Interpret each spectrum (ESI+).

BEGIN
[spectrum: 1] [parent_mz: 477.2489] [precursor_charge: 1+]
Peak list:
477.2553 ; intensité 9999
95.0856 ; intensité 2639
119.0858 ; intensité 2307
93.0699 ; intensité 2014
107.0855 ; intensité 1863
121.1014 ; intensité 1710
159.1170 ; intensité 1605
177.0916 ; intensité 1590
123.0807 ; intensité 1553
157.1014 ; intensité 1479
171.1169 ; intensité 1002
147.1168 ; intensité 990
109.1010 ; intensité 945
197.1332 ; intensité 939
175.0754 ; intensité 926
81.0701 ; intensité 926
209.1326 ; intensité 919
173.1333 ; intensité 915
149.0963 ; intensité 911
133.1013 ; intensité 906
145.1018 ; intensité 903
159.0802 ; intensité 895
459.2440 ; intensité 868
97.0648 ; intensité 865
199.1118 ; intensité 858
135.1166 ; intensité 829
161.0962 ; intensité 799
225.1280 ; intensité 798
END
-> Candidate ion formulas, none certain: C26H37O8+ (score 0.82, explains 100%). The first would be C26H36O8 as [M+H]+. If C26H37O8+: fragments: 225.1280 C16H17O+, 209.1326 C16H17+, 199.1118 C14H15O+, 197.1332 C15H17+, 177.0916 C11H13O2+, 175.0754 C11H11O2+, 173.1333 C13H17+, 171.1169 C13H15+, 161.0962 C11H13O+, 159.1170 C12H15+, 159.0802 C11H11O+, 157.1014 C12H13+, 149.0963 C10H13O+, 147.1168 C11H15+, 145.1018 C11H13+, 135.1166 C10H15+, 133.1013 C10H13+, 123.0807 C8H11O+, 121.1014 C9H13+, 119.0858 C9H11+, 109.1010 C8H13+, 107.0855 C8H11+, 97.0648 C6H9O+, 95.0856 C7H11+, 93.0699 C7H9+, 81.0701 C6H9+. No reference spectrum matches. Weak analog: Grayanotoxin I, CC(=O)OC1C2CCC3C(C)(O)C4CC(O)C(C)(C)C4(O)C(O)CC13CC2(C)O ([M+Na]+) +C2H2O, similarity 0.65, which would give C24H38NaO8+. tR 587 s.

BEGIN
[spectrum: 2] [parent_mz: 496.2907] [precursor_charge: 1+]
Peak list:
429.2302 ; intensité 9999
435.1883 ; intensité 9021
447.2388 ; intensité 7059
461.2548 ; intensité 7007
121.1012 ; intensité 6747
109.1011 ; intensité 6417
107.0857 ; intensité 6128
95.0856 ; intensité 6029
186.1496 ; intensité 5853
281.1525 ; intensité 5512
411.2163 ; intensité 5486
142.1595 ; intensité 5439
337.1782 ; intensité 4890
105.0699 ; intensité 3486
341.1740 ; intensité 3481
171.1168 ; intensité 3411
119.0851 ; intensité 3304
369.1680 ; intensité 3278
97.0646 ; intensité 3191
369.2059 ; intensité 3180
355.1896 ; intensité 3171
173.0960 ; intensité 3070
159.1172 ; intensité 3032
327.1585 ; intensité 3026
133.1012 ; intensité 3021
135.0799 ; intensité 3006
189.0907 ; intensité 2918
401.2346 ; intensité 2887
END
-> Best ion formula, uncertain: C26H42NO8+. tR 588 s.
Peak formulas, by exact mass: m/z 95.0856 C7H11+; m/z 97.0646 C6H9O+; m/z 105.0699 C8H9+; m/z 107.0857 C8H11+; m/z 109.1011 C8H13+; m/z 119.0851 C9H11+; m/z 121.1012 C9H13+; m/z 133.1012 C10H13+; m/z 135.0799 C9H11O+; m/z 159.1172 C12H15+; m/z 171.1168 C13H15+; m/z 173.0960 C12H13O+; m/z 186.1496 C10H20NO2+; m/z 189.0907 C12H13O2+; m/z 369.2059 C23H29O4+ loss of C3H13NO4; m/z 411.2163 C25H31O5+ loss of CH11NO3; m/z 447.2388 C25H35O7+ loss of CH7NO; m/z 461.2548 C26H37O7+ loss of H2O + NH3

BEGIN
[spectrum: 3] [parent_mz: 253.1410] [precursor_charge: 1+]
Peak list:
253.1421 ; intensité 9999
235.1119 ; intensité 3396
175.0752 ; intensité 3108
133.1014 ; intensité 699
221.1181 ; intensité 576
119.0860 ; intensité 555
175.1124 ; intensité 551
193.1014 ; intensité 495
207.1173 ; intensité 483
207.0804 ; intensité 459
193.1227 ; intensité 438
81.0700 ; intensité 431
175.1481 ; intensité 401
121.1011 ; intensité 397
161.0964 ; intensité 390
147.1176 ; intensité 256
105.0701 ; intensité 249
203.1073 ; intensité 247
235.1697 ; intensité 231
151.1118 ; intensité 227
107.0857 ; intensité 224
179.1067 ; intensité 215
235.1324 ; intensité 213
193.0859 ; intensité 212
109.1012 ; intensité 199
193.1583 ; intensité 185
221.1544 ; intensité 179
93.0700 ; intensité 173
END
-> Best ion formula, uncertain: C12H22NaO4+. A better scan would help confirm this. tR 589 s.

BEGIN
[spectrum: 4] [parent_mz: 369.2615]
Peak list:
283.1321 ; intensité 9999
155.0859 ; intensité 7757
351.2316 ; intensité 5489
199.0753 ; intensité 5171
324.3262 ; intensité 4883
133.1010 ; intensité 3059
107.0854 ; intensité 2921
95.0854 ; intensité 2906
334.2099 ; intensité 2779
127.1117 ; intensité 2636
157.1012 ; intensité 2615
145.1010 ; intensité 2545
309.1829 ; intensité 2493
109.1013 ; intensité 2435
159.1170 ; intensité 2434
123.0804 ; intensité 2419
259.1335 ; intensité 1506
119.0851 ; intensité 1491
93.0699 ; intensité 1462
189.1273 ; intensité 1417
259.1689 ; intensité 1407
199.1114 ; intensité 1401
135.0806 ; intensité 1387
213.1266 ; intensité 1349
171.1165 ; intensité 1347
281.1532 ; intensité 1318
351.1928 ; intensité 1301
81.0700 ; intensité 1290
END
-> Low-mass fragments fit 171.1165 C13H15+, 159.1170 C12H15+, 157.1012 C12H13+, 155.0859 C12H11+, 145.1010 C11H13+, 135.0806 C9H11O+, 133.1010 C10H13+, 127.1117 C8H15O+, 123.0804 C8H11O+, 119.0851 C9H11+, 109.1013 C8H13+, 107.0854 C8H11+, 95.0854 C7H11+, 93.0699 C7H9+, 81.0700 C6H9+. Formula: undetermined. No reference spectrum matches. tR 591 s.

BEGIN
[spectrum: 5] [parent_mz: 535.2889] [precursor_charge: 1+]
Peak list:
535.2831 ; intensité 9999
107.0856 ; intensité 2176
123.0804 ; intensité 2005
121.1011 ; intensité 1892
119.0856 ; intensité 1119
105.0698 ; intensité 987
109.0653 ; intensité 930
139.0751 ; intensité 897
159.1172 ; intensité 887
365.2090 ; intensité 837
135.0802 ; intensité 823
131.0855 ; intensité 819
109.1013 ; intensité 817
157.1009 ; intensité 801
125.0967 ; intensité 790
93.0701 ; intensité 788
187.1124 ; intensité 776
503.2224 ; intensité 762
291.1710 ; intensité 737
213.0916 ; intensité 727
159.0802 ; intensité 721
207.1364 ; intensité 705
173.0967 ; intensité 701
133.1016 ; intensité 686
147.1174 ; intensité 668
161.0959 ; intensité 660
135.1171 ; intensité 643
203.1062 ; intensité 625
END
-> Low-mass fragments fit 159.1172 C12H15+, 157.1009 C12H13+, 147.1174 C11H15+, 135.1171 C10H15+, 133.1016 C10H13+, 131.0855 C10H11+, 125.0967 C8H13O+, 123.0804 C8H11O+, 121.1011 C9H13+, 119.0856 C9H11+, 109.1013 C8H13+, 109.0653 C7H9O+, 107.0856 C8H11+, 105.0698 C8H9+, 93.0701 C7H9+. Formula: undetermined. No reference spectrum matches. tR 592 s.

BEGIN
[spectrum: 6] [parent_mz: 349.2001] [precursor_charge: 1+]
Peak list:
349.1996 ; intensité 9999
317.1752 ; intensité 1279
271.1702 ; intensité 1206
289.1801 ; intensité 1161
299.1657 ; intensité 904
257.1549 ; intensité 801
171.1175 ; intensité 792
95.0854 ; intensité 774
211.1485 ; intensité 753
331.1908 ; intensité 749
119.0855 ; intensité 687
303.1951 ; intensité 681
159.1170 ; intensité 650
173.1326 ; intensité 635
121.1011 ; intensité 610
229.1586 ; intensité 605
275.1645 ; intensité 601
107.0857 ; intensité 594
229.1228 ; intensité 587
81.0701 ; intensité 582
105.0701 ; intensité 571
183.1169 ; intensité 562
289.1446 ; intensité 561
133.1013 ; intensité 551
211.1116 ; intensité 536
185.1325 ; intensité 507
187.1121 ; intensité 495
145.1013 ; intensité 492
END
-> Best ion formula, uncertain: C20H29O5+. tR 593 s.
Peak formulas, by exact mass: m/z 81.0701 C6H9+; m/z 95.0854 C7H11+; m/z 105.0701 C8H9+; m/z 107.0857 C8H11+; m/z 119.0855 C9H11+; m/z 121.1011 C9H13+; m/z 133.1013 C10H13+; m/z 145.1013 C11H13+; m/z 159.1170 C12H15+ loss of C8H14O5; m/z 171.1175 C13H15+ loss of C7H14O5; m/z 173.1326 C13H17+ loss of C7H12O5; m/z 183.1169 C14H15+ loss of C6H14O5; m/z 185.1325 C14H17+ loss of C6H12O5; m/z 187.1121 C13H15O+ loss of C7H14O4; m/z 211.1485 C16H19+ loss of C4H10O5; m/z 229.1228 C15H17O2+ loss of C5H12O3; m/z 229.1586 C16H21O+ loss of C4H8O4; m/z 271.1702 C18H23O2+ loss of C2H6O3; m/z 275.1645 C17H23O3+ loss of C3H6O2; m/z 289.1446 C17H21O4+ loss of C3H8O; m/z 289.1801 C18H25O3+ loss of C2H4O2; m/z 303.1951 C19H27O3+ loss of CH2O2; m/z 317.1752 C19H25O4+ loss of CH4O; m/z 331.1908 C20H27O4+ loss of H2O; m/z 349.1996 precursor

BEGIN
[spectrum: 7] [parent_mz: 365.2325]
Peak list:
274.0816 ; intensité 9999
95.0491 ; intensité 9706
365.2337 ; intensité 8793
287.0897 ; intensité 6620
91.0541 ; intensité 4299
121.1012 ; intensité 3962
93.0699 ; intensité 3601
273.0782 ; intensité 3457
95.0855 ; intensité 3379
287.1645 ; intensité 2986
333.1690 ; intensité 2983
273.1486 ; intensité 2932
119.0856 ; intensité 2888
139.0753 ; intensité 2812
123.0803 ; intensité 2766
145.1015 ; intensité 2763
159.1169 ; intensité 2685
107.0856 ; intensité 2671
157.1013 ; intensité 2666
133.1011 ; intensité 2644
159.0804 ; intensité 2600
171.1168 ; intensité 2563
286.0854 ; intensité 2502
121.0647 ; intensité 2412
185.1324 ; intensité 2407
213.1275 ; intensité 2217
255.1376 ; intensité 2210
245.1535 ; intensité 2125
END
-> Ion formula C21H33O5+; adduct and structure open. tR 594 s.
Peak formulas, by exact mass: m/z 91.0541 C7H7+; m/z 93.0699 C7H9+; m/z 95.0491 C6H7O+; m/z 95.0855 C7H11+; m/z 107.0856 C8H11+; m/z 119.0856 C9H11+; m/z 121.0647 C8H9O+; m/z 121.1012 C9H13+; m/z 123.0803 C8H11O+; m/z 133.1011 C10H13+; m/z 139.0753 C8H11O2+; m/z 145.1015 C11H13+; m/z 157.1013 C12H13+; m/z 159.0804 C11H11O+; m/z 159.1169 C12H15+; m/z 171.1168 C13H15+ loss of C8H18O5; m/z 185.1324 C14H17+ loss of C7H16O5; m/z 245.1535 C16H21O2+ loss of C5H12O3; m/z 287.1645 C18H23O3+ loss of C3H10O2; m/z 365.2337 precursor

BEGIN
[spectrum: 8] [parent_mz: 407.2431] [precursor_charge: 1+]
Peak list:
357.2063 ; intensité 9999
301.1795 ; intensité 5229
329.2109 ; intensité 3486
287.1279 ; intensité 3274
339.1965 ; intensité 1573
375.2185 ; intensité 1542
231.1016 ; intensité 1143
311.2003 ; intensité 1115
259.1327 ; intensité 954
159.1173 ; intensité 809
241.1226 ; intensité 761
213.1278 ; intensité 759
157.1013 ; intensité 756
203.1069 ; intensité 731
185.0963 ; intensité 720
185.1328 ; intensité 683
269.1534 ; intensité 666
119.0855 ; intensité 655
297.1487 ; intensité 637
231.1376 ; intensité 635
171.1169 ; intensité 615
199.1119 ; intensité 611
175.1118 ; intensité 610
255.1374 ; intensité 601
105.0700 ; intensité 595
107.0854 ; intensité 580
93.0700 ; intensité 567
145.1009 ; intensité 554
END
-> C23H35O6+; most likely C23H34O6 as [M+H]+. No structure assigned. tR 596 s.
Peak formulas, by exact mass: m/z 93.0700 C7H9+; m/z 105.0700 C8H9+; m/z 107.0854 C8H11+; m/z 119.0855 C9H11+; m/z 145.1009 C11H13+; m/z 157.1013 C12H13+; m/z 159.1173 C12H15+; m/z 171.1169 C13H15+; m/z 175.1118 C12H15O+; m/z 185.0963 C13H13O+; m/z 185.1328 C14H17+; m/z 199.1119 C14H15O+; m/z 203.1069 C13H15O2+; m/z 213.1278 C15H17O+ loss of C8H18O5; m/z 231.1016 C14H15O3+ loss of C9H20O3; m/z 231.1376 C15H19O2+ loss of C8H16O4; m/z 259.1327 C16H19O3+ loss of C7H16O3; m/z 301.1795 C19H25O3+ loss of C4H10O3; m/z 311.2003 C21H27O2+ loss of C2H8O4; m/z 329.2109 C21H29O3+ loss of C2H6O3; m/z 339.1965 C22H27O3+ loss of CH8O3; m/z 357.2063 C22H29O4+ loss of CH6O2

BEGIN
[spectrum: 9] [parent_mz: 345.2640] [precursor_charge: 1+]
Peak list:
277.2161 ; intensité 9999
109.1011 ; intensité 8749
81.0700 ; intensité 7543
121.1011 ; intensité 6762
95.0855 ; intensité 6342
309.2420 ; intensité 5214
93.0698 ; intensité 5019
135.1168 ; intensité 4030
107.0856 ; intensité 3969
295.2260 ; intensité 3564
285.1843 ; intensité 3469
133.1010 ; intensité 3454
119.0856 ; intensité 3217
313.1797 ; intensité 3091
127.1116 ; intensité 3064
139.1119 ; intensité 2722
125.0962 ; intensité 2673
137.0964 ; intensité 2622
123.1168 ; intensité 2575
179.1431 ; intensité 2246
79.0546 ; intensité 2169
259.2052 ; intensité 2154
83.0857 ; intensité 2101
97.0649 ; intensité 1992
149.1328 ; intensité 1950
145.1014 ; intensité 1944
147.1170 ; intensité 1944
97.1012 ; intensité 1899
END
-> Tentatively the lipid FA 18:1;O3 methyl ester (C19H36O5, [M+H]+). tR 599 s.
Peak formulas, by exact mass: m/z 79.0546 C6H7+; m/z 81.0700 C6H9+; m/z 83.0857 C6H11+; m/z 93.0698 C7H9+; m/z 95.0855 C7H11+; m/z 97.0649 C6H9O+; m/z 97.1012 C7H13+; m/z 107.0856 C8H11+; m/z 109.1011 C8H13+; m/z 119.0856 C9H11+; m/z 121.1011 C9H13+; m/z 123.1168 C9H15+; m/z 125.0962 C8H13O+; m/z 127.1116 C8H15O+; m/z 133.1010 C10H13+; m/z 135.1168 C10H15+; m/z 137.0964 C9H13O+; m/z 139.1119 C9H15O+; m/z 145.1014 C11H13+; m/z 147.1170 C11H15+ loss of C8H22O5; m/z 149.1328 C11H17+ loss of C8H20O5; m/z 179.1431 C12H19O+ loss of C7H18O4; m/z 259.2052 C18H27O+ loss of CH10O4; m/z 277.2161 C18H29O2+ loss of CH8O3; m/z 295.2260 C18H31O3+ loss of CH6O2; m/z 309.2420 C19H33O3+ loss of 2 H2O

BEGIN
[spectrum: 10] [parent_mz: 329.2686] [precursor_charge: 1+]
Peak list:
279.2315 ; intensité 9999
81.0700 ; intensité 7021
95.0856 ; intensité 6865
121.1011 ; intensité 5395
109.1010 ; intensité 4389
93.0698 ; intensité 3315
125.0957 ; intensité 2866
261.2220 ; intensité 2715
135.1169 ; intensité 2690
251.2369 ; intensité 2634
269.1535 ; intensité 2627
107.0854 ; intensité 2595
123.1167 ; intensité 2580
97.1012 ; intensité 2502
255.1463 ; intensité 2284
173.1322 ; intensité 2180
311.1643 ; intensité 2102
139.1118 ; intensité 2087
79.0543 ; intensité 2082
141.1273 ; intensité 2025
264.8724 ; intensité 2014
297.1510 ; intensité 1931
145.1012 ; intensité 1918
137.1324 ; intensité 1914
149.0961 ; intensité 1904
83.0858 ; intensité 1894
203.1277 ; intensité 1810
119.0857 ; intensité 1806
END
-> Tentatively the lipid FA 18:1;O2 methyl ester (C19H36O4, [M+H]+). tR 600 s.
Peak formulas, by exact mass: m/z 79.0543 C6H7+; m/z 81.0700 C6H9+; m/z 83.0858 C6H11+; m/z 93.0698 C7H9+; m/z 95.0856 C7H11+; m/z 97.1012 C7H13+; m/z 107.0854 C8H11+; m/z 109.1010 C8H13+; m/z 119.0857 C9H11+; m/z 121.1011 C9H13+; m/z 123.1167 C9H15+; m/z 125.0957 C8H13O+; m/z 135.1169 C10H15+ loss of C9H22O4; m/z 137.1324 C10H17+ loss of C9H20O4; m/z 139.1118 C9H15O+ loss of C10H22O3; m/z 141.1273 C9H17O+ loss of C10H20O3; m/z 145.1012 C11H13+ loss of C8H24O4; m/z 149.0961 C10H13O+ loss of C9H24O3; m/z 173.1322 C13H17+ loss of C6H20O4; m/z 203.1277 C10H19O4+ loss of C9H18; m/z 251.2369 C17H31O+ loss of C2H6O3; m/z 261.2220 C18H29O+ loss of CH8O3; m/z 279.2315 C18H31O2+ loss of CH6O2

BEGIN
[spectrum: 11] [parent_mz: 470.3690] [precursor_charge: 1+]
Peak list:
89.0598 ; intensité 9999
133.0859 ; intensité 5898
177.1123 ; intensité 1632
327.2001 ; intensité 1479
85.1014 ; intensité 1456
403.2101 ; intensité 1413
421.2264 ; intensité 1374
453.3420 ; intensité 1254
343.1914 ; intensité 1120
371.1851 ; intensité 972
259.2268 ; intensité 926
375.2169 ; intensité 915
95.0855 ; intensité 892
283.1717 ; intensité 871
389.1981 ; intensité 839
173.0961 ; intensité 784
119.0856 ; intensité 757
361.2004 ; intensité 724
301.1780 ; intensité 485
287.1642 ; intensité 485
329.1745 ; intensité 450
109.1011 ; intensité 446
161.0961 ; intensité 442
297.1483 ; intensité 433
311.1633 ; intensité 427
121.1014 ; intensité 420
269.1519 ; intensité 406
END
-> Tentatively CCCCCCCCCOCCOCCOCCOCCOCCOCCOCCO or a related isomer (C23H48O8, [M+NH4]+). Class: Organooxygen compounds. tR 601 s.
Peak formulas, by exact mass: m/z 85.1014 C6H13+; m/z 89.0598 C4H9O2+; m/z 95.0855 C7H11+; m/z 109.1011 C8H13+; m/z 119.0856 C9H11+; m/z 121.1014 C9H13+; m/z 133.0859 C6H13O3+; m/z 161.0961 C11H13O+; m/z 173.0961 C12H13O+; m/z 177.1123 C8H17O4+; m/z 327.2001 C14H31O8+ loss of C9H21N; m/z 453.3420 C23H49O8+ loss of NH3
Ranked candidates for C23H48O8 [M+NH4]+: CCCCCCCCCOCCOCCOCCOCCOCCOCCOCCO (27%); other (73%)

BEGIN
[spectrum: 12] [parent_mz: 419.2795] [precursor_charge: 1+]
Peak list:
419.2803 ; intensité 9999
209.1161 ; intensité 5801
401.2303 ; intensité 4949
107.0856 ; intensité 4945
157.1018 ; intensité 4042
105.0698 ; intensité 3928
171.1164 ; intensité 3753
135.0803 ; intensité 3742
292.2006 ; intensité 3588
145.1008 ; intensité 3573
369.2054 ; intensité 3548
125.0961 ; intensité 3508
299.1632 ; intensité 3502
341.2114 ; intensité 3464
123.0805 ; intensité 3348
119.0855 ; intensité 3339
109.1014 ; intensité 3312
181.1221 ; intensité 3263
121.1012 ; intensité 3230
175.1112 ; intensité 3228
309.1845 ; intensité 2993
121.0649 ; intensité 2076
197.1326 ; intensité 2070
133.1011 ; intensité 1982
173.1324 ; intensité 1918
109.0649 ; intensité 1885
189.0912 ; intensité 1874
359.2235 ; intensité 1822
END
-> Best ion formula, uncertain: C25H39O5+. tR 603 s.
Peak formulas, by exact mass: m/z 105.0698 C8H9+; m/z 107.0856 C8H11+; m/z 109.0649 C7H9O+; m/z 109.1014 C8H13+; m/z 119.0855 C9H11+; m/z 121.0649 C8H9O+; m/z 121.1012 C9H13+; m/z 123.0805 C8H11O+; m/z 125.0961 C8H13O+; m/z 133.1011 C10H13+; m/z 135.0803 C9H11O+; m/z 145.1008 C11H13+; m/z 157.1018 C12H13+; m/z 171.1164 C13H15+; m/z 173.1324 C13H17+; m/z 175.1112 C12H15O+; m/z 181.1221 C11H17O2+; m/z 189.0912 C12H13O2+; m/z 197.1326 C15H17+; m/z 341.2114 C22H29O3+ loss of C3H10O2; m/z 419.2803 precursor

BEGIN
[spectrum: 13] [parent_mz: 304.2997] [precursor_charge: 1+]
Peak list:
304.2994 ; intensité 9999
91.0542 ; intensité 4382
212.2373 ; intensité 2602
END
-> Benzododecinium, CCCCCCCCCCCC[N+](C)(C)Cc1ccccc1 or a close isomer (C21H38N, [M]+). Class: Benzene and substituted derivatives. tR 603 s.
Peak formulas, by exact mass: m/z 91.0542 C7H7+; m/z 212.2373 C14H30N+ loss of C7H8; m/z 304.2994 precursor
Ranked candidates for C21H38N [M]+: Benzododecinium, CCCCCCCCCCCC[N+](C)(C)Cc1ccccc1 (97%); other (3%)

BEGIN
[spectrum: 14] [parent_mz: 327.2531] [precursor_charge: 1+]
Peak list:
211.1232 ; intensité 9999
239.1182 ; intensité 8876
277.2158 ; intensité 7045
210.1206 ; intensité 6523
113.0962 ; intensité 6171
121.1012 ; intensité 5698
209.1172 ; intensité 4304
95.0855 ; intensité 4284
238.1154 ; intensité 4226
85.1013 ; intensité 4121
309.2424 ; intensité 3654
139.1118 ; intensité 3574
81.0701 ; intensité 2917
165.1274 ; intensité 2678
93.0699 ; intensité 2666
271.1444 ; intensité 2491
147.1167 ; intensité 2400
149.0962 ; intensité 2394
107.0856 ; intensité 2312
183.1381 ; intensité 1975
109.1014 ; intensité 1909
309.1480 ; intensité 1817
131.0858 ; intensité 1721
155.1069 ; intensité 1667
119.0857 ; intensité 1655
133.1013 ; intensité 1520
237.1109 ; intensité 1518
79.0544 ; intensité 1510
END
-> C19H35O4+; most likely C19H34O4 as [M+H]+. No structure assigned. tR 605 s.
Peak formulas, by exact mass: m/z 79.0544 C6H7+; m/z 81.0701 C6H9+; m/z 85.1013 C6H13+; m/z 93.0699 C7H9+; m/z 95.0855 C7H11+; m/z 107.0856 C8H11+; m/z 109.1014 C8H13+; m/z 113.0962 C7H13O+; m/z 119.0857 C9H11+; m/z 121.1012 C9H13+; m/z 131.0858 C10H11+ loss of C9H24O4; m/z 133.1013 C10H13+ loss of C9H22O4; m/z 139.1118 C9H15O+ loss of C10H20O3; m/z 147.1167 C11H15+ loss of C8H20O4; m/z 149.0962 C10H13O+ loss of C9H22O3; m/z 155.1069 C9H15O2+ loss of C10H20O2; m/z 165.1274 C11H17O+ loss of C8H18O3; m/z 183.1381 C11H19O2+ loss of C8H16O2; m/z 277.2158 C18H29O2+ loss of CH6O2; m/z 309.2424 C19H33O3+ loss of H2O

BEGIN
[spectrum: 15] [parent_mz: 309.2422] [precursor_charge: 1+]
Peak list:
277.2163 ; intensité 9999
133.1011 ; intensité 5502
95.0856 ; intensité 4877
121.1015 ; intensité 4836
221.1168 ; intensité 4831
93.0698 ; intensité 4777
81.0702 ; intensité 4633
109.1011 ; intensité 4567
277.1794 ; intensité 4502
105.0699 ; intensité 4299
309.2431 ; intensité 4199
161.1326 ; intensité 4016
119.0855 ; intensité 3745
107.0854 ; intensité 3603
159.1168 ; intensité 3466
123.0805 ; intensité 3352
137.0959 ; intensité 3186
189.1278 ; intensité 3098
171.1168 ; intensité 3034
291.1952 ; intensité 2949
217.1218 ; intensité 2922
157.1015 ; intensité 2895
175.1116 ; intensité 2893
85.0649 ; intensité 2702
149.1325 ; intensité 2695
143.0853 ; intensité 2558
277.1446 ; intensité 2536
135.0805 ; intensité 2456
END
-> C19H33O3+; most likely C19H32O3 as [M+H]+. No structure assigned. tR 605 s.
Peak formulas, by exact mass: m/z 81.0702 C6H9+; m/z 85.0649 C5H9O+; m/z 93.0698 C7H9+; m/z 95.0856 C7H11+; m/z 105.0699 C8H9+; m/z 107.0854 C8H11+; m/z 109.1011 C8H13+; m/z 119.0855 C9H11+ loss of C10H22O3; m/z 121.1015 C9H13+ loss of C10H20O3; m/z 123.0805 C8H11O+ loss of C11H22O2; m/z 133.1011 C10H13+ loss of C9H20O3; m/z 135.0805 C9H11O+ loss of C10H22O2; m/z 137.0959 C9H13O+ loss of C10H20O2; m/z 143.0853 C11H11+ loss of C8H22O3; m/z 149.1325 C11H17+ loss of C8H16O3; m/z 157.1015 C12H13+ loss of C7H20O3; m/z 159.1168 C12H15+ loss of C7H18O3; m/z 161.1326 C12H17+ loss of C7H16O3; m/z 277.2163 C18H29O2+ loss of CH4O; m/z 309.2431 precursor

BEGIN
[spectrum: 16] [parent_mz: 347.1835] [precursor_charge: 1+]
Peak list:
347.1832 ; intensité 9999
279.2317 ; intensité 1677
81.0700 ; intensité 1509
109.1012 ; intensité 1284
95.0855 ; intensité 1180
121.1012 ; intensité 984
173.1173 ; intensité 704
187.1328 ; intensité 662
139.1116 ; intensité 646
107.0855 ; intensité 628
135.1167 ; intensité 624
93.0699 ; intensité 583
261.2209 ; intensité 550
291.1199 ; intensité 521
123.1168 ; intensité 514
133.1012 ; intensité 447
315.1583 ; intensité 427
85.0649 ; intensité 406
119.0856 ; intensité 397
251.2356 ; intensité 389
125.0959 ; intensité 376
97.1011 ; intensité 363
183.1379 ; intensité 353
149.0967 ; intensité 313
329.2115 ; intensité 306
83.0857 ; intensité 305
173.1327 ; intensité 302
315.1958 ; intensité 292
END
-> Precursor loses CH4O to 315.1583, C4H8 to 291.1199. Low-mass fragments fit 173.1327 C13H17+, 173.1173 C9H17O3+, 149.0967 C10H13O+, 139.1116 C9H15O+, 135.1167 C10H15+, 133.1012 C10H13+, 125.0959 C8H13O+, 123.1168 C9H15+, 121.1012 C9H13+, 119.0856 C9H11+, 109.1012 C8H13+, 107.0855 C8H11+, 97.1011 C7H13+, 95.0855 C7H11+, 93.0699 C7H9+, 85.0649 C5H9O+, 83.0857 C6H11+, 81.0700 C6H9+. Formula: undetermined. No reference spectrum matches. tR 606 s.

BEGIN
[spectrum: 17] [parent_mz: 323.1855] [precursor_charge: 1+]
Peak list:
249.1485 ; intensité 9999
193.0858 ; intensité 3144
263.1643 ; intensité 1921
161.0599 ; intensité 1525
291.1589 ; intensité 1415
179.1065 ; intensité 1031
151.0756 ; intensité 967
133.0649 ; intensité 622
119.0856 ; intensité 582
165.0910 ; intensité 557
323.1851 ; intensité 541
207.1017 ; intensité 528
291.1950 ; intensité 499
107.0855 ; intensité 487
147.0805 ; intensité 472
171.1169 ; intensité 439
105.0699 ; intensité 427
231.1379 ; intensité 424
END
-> C18H27O5+; most likely C18H26O5 as [M+H]+. No structure assigned. tR 608 s.
Peak formulas, by exact mass: m/z 105.0699 C8H9+; m/z 107.0855 C8H11+; m/z 119.0856 C9H11+; m/z 133.0649 C9H9O+ loss of C9H18O4; m/z 147.0805 C10H11O+ loss of C8H16O4; m/z 151.0756 C9H11O2+ loss of C9H16O3; m/z 161.0599 C10H9O2+ loss of C8H18O3; m/z 165.0910 C10H13O2+ loss of C8H14O3; m/z 171.1169 C13H15+ loss of C5H12O5; m/z 179.1065 C11H15O2+ loss of C7H12O3; m/z 193.0858 C11H13O3+ loss of C7H14O2; m/z 207.1017 C12H15O3+ loss of C6H12O2; m/z 231.1379 C15H19O2+ loss of C3H8O3; m/z 249.1485 C15H21O3+ loss of C3H6O2; m/z 263.1643 C16H23O3+ loss of C2H4O2; m/z 291.1589 C17H23O4+ loss of CH4O; m/z 323.1851 precursor

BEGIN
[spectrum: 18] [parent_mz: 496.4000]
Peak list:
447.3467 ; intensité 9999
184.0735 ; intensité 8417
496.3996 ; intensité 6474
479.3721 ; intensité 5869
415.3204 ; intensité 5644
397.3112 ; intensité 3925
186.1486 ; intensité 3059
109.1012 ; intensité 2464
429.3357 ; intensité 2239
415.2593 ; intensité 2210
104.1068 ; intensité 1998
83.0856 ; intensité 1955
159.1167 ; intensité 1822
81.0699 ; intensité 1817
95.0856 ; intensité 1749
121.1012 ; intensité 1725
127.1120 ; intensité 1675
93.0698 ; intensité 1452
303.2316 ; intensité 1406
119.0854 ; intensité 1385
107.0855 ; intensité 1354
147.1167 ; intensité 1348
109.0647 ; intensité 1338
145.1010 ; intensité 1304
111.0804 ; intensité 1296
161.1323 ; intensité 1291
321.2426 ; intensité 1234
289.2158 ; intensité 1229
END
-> Precursor loses NH3 to 479.3721. Low-mass fragments fit 161.1323 C12H17+, 159.1167 C12H15+, 147.1167 C11H15+, 145.1010 C11H13+, 127.1120 C8H15O+, 121.1012 C9H13+, 119.0854 C9H11+, 111.0804 C7H11O+, 109.1012 C8H13+, 109.0647 C7H9O+, 107.0855 C8H11+, 104.1068 C5H14NO+, 95.0856 C7H11+, 93.0698 C7H9+, 83.0856 C6H11+, 81.0699 C6H9+. Often a marker: 104.1068 (choline); isomers are possible. Formula: undetermined. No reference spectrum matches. tR 608 s.

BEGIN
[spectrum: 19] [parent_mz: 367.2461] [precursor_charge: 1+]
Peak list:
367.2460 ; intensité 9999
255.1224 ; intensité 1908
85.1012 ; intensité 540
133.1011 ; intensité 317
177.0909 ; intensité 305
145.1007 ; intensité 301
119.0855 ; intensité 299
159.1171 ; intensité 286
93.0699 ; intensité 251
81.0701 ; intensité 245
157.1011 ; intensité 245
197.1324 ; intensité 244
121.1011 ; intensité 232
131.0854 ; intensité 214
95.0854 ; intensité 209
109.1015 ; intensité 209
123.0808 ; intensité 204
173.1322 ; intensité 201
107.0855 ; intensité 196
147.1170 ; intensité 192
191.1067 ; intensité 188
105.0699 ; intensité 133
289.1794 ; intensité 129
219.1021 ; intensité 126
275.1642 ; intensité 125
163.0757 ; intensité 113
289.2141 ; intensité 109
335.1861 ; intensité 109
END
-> C19H36NaO5+; most likely C19H36O5 as [M+Na]+. No structure assigned. Another ion of the same compound would help confirm this. tR 610 s.
Peak formulas, by exact mass: m/z 81.0701 C6H9+; m/z 85.1012 C6H13+; m/z 93.0699 C7H9+; m/z 95.0854 C7H11+; m/z 105.0699 C8H9+; m/z 107.0855 C8H11+; m/z 109.1015 C8H13+; m/z 119.0855 C9H11+; m/z 121.1011 C9H13+; m/z 123.0808 C8H11O+; m/z 131.0854 C10H11+; m/z 133.1011 C10H13+; m/z 145.1007 C11H13+; m/z 147.1170 C11H15+; m/z 157.1011 C12H13+; m/z 159.1171 C12H15+; m/z 163.0757 C10H11O2+; m/z 173.1322 C13H17+ loss of C6H19NaO5; m/z 177.0909 C11H13O2+ loss of C8H23NaO3; m/z 191.1067 C12H15O2+ loss of C7H21NaO3; m/z 197.1324 C15H17+ loss of C4H19NaO5; m/z 289.2141 C17H30NaO2+ loss of C2H6O3; m/z 367.2460 precursor

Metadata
Source given for the study: environmental samples
Acquired on: Q Exactive
Study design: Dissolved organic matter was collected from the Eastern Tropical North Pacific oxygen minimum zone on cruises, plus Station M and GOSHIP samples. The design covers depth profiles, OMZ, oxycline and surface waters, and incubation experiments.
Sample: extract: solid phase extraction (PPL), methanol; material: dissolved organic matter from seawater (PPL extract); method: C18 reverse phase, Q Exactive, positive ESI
Data set: Lab ETNP 2017 and 2018
